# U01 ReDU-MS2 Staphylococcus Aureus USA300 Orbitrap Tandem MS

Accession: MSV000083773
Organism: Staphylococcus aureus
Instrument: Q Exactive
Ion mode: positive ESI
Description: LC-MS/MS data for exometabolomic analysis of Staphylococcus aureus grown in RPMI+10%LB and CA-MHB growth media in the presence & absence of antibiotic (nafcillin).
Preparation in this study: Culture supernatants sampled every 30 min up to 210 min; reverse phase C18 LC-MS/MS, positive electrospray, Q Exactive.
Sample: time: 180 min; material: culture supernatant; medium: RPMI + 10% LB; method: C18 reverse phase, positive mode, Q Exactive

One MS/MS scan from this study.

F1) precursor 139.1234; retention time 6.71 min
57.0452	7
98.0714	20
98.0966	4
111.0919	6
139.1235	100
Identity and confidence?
Tentative composition C8H15N2+. This scan alone may not settle the call.
